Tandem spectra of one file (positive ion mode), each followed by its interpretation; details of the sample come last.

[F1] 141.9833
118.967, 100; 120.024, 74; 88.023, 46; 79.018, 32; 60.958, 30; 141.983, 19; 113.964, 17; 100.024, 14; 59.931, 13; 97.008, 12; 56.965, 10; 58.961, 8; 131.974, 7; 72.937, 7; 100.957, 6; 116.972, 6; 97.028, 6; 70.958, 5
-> Likely inorganic or metal-containing ion. A better scan would help confirm this. Retention time: 13.1 min.

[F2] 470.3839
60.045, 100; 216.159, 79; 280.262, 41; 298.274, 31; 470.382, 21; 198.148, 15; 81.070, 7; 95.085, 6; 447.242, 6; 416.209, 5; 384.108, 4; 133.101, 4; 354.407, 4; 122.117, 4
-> Ion formula probably C27H52NO5+. Retention time: 6.3 min.
Peak formulas, by exact mass: m/z 60.045 C2H6NO+ | m/z 81.070 C6H9+ | m/z 95.085 C7H11+ | m/z 133.101 C10H13+ | m/z 198.148 C11H20NO2+ | m/z 216.159 C11H22NO3+ | m/z 298.274 C18H36NO2+ loss of C9H16O3 | m/z 470.382 C27H52NO5+ precursor

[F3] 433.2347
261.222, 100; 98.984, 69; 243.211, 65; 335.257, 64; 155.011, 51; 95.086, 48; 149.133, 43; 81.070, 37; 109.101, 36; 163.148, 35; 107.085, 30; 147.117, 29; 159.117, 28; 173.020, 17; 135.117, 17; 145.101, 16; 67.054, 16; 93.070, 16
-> C21H38O7P+; most likely C21H37O7P as [M+H]+. No structure assigned. Retention time: 5.9 min.
Peak formulas, by exact mass: m/z 67.054 C5H7+ | m/z 81.070 C6H9+ | m/z 93.070 C7H9+ | m/z 95.086 C7H11+ | m/z 98.984 H4O4P+ | m/z 107.085 C8H11+ | m/z 109.101 C8H13+ | m/z 135.117 C10H15+ | m/z 145.101 C11H13+ | m/z 147.117 C11H15+ | m/z 149.133 C11H17+ | m/z 155.011 C3H8O5P+ | m/z 159.117 C12H15+ | m/z 163.148 C12H19+ | m/z 173.020 C3H10O6P+ | m/z 243.211 C18H27+ loss of C3H11O7P | m/z 261.222 C18H29O+ loss of C3H9O6P | m/z 335.257 C21H35O3+ loss of H3PO4

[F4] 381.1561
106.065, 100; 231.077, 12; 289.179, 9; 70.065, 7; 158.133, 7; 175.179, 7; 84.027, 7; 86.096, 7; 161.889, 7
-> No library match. Formula: undetermined. Small ions: 106.065 C7H8N+, 86.096 C5H12N+, 70.065 C4H8N+. Retention time: 4.1 min.

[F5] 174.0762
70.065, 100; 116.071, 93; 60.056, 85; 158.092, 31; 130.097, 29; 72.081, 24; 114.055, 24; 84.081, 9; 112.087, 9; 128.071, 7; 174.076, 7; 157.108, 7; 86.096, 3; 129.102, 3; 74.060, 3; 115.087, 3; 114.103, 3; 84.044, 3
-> C7H12NO4+; most likely C7H11NO4 as [M+H]+. No structure assigned. Retention time: 0.7 min.
Peak formulas, by exact mass: m/z 70.065 C4H8N+ loss of C3H4O4 | m/z 72.081 C4H10N+ loss of C3H2O4 | m/z 84.081 C5H10N+ loss of C2H2O4 | m/z 114.055 C5H8NO2+ loss of C2H4O2 | m/z 116.071 C5H10NO2+ loss of C2H2O2 | m/z 128.071 C6H10NO2+ loss of CH2O2 | m/z 174.076 C7H12NO4+ precursor

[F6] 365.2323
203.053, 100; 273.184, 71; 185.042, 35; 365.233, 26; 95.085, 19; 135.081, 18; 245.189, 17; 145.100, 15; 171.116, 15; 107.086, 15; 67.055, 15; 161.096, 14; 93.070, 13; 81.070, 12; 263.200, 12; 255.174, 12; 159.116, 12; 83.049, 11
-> Ion formula probably C21H33O5+. Retention time: 4.2 min.
Peak formulas, by exact mass: m/z 67.055 C5H7+ | m/z 81.070 C6H9+ | m/z 83.049 C5H7O+ | m/z 93.070 C7H9+ | m/z 95.085 C7H11+ | m/z 107.086 C8H11+ | m/z 135.081 C9H11O+ | m/z 145.100 C11H13+ | m/z 159.116 C12H15+ | m/z 161.096 C11H13O+ | m/z 171.116 C13H15+ loss of C8H18O5 | m/z 245.189 C17H25O+ loss of C4H8O4 | m/z 255.174 C18H23O+ loss of C3H10O4 | m/z 263.200 C17H27O2+ loss of C4H6O3 | m/z 365.233 C21H33O5+ precursor

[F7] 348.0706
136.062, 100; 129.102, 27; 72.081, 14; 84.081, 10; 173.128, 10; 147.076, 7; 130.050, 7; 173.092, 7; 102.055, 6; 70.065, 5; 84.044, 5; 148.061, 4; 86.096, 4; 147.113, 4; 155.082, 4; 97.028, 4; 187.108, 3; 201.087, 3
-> Likely adenosine 5'-monophosphate, Nc1ncnc2c1ncn2C1OC(COP(=O)(O)O)C(O)C1O (C10H14N5O7P, [M+H]+). Retention time: 0.7 min.
Peak formulas, by exact mass: m/z 70.065 C4H8N+ | m/z 72.081 C4H10N+ | m/z 84.044 C4H6NO+ | m/z 84.081 C5H10N+ | m/z 102.055 C4H8NO2+ | m/z 129.102 C6H13N2O+ | m/z 130.050 C5H8NO3+ | m/z 136.062 C5H6N5+ protonated adenine | m/z 147.076 C5H11N2O3+ | m/z 148.061 C5H10NO4+ | m/z 173.092 C7H13N2O3+ loss of C3H2N3O4P
Candidates for C10H14N5O7P [M+H]+, with the chance of each: 0.73 adenosine 5'-monophosphate, Nc1ncnc2c1ncn2C1OC(COP(=O)(O)O)C(O)C1O | 0.03 2'-Adenylic acid, Nc1ncnc2c1ncn2C1OC(CO)C(O)C1OP(=O)(O)O | 0.24 other

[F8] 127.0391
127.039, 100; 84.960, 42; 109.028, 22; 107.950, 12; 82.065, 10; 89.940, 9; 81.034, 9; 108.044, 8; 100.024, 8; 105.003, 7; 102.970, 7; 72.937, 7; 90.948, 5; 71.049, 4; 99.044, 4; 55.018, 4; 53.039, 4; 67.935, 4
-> Ion formula probably C6H7O3+. Retention time: 15.0 min.

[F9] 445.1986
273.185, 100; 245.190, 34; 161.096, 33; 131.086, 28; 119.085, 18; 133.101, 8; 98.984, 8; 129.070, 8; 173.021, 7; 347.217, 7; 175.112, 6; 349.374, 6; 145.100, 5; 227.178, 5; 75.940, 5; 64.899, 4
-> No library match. Candidate ion formulas, none certain: C21H34O8P+ (score 0.75, explains 77%); C26H30NaO5+ (score 0.22, explains 80%). Top candidate: [M+H]+ of C21H33O8P. Under C21H34O8P+: fragment formulas: 273.185 C18H25O2+, 245.190 C17H25O+, 175.112 C12H15O+, 173.021 C3H10O6P+, 161.096 C11H13O+, 145.100 C11H13+, 133.101 C10H13+, 131.086 C10H11+, 129.070 C10H9+, 119.085 C9H11+, 98.984 H4O4P+. Retention time: 4.2 min.

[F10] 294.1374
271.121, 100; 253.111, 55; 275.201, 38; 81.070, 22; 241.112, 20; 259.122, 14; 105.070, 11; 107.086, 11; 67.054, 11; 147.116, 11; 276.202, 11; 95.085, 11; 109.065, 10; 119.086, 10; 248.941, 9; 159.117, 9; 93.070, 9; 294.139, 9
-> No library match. Formula: undetermined. Small ions: 159.117 C12H15+, 147.116 C11H15+, 119.086 C9H11+, 109.065 C7H9O+, 107.086 C8H11+, 105.070 C8H9+, 95.085 C7H11+, 93.070 C7H9+, 81.070 C6H9+, 67.054 C5H7+. Retention time: 5.0 min.

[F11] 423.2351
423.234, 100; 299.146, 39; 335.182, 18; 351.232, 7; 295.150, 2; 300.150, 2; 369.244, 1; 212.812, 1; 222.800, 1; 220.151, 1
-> Ion formula probably C21H36NaO7+. Retention time: 4.8 min.
Peak formulas, by exact mass: m/z 299.146 C13H24NaO6+ loss of C8H12O | m/z 423.234 C21H36NaO7+ precursor

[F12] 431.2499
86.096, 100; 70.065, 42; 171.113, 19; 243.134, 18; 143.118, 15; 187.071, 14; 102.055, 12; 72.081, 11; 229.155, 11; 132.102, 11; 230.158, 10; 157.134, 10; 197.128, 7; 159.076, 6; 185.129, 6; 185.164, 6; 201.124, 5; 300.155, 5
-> C19H35N4O7+; most likely C19H34N4O7 as [M+H]+. No structure assigned. Retention time: 3.1 min.
Peak formulas, by exact mass: m/z 70.065 C4H8N+ | m/z 72.081 C4H10N+ | m/z 86.096 C5H12N+ | m/z 102.055 C4H8NO2+ | m/z 132.102 C6H14NO2+ | m/z 143.118 C7H15N2O+ | m/z 157.134 C8H17N2O+ | m/z 159.076 C6H11N2O3+ | m/z 171.113 C8H15N2O2+ | m/z 185.129 C9H17N2O2+ | m/z 185.164 C10H21N2O+ | m/z 187.071 C7H11N2O4+ | m/z 197.128 C10H17N2O2+ | m/z 201.124 C9H17N2O3+ | m/z 229.155 C11H21N2O3+ | m/z 243.134 C11H19N2O4+ loss of C8H16N2O3 | m/z 300.155 C13H22N3O5+ loss of C6H13NO2

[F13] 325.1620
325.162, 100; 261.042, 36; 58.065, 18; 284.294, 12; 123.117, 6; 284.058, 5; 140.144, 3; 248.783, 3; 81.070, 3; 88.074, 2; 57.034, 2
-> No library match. Formula: undetermined. Small ions: 140.144 C9H18N+, 123.117 C9H15+, 81.070 C6H9+, 58.065 C3H8N+, 57.034 C3H5O+. Retention time: 3.9 min.

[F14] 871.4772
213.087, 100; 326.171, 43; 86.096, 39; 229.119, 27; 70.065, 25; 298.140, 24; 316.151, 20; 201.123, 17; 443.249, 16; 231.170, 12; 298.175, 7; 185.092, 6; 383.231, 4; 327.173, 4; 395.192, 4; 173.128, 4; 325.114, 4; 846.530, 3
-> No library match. Formula: undetermined. Small ions: 86.096 C5H12N+, 70.065 C4H8N+. Possible markers: 86.096 (leucine or isoleucine immonium), 70.065 (proline immonium). Retention time: 3.7 min.

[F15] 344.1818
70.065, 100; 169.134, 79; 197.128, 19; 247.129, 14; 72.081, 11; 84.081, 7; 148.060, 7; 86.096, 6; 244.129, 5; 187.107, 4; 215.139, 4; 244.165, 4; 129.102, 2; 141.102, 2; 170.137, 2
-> [M+H]+ of C15H25N3O6; probably Pro-Val-Glu, CC(C)C(NC(=O)C1CCCN1)C(=O)NC(CCC(=O)O)C(=O)O or a near isomer. Retention time: 1.4 min.
Peak formulas, by exact mass: m/z 70.065 C4H8N+ | m/z 72.081 C4H10N+ | m/z 84.081 C5H10N+ | m/z 86.096 C5H12N+ | m/z 148.060 C5H10NO4+ loss of C10H16N2O2 | m/z 169.134 C9H17N2O+ loss of C6H9NO5 | m/z 187.107 C8H15N2O3+ loss of C7H11NO3 | m/z 197.128 C10H17N2O2+ loss of C5H9NO4 | m/z 215.139 C10H19N2O3+ loss of C5H7NO3 | m/z 244.129 C10H18N3O4+ loss of C5H8O2 | m/z 247.129 C10H19N2O5+ loss of C5H7NO
Candidates for C15H25N3O6 [M+H]+, with the chance of each: 0.71 Pro-Val-Glu, CC(C)C(NC(=O)C1CCCN1)C(=O)NC(CCC(=O)O)C(=O)O | 0.29 other

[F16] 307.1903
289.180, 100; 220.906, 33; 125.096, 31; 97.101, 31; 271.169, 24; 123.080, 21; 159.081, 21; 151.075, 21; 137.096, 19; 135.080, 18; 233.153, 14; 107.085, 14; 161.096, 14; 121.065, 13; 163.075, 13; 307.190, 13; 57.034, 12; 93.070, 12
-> Tentatively the lipid FA 18:5;O2 (C18H26O4, [M+H]+). Retention time: 4.4 min.
Peak formulas, by exact mass: m/z 57.034 C3H5O+ | m/z 93.070 C7H9+ | m/z 97.101 C7H13+ | m/z 107.085 C8H11+ | m/z 121.065 C8H9O+ loss of C10H18O3 | m/z 123.080 C8H11O+ loss of C10H16O3 | m/z 125.096 C8H13O+ loss of C10H14O3 | m/z 135.080 C9H11O+ loss of C9H16O3 | m/z 137.096 C9H13O+ loss of C9H14O3 | m/z 151.075 C9H11O2+ loss of C9H16O2 | m/z 159.081 C11H11O+ loss of C7H16O3 | m/z 161.096 C11H13O+ loss of C7H14O3 | m/z 163.075 C10H11O2+ loss of C8H16O2 | m/z 233.153 C15H21O2+ loss of C3H6O2 | m/z 271.169 C18H23O2+ loss of 2 H2O | m/z 289.180 C18H25O3+ loss of H2O | m/z 307.190 C18H27O4+ precursor

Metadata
Organism listed for the study: Mammalia
Mass spectrometer: Q Exactive
Sample: extract: 50% methanol; material: in vitro digested food; method: LC-MS/MS, Q Exactive, DDA
Data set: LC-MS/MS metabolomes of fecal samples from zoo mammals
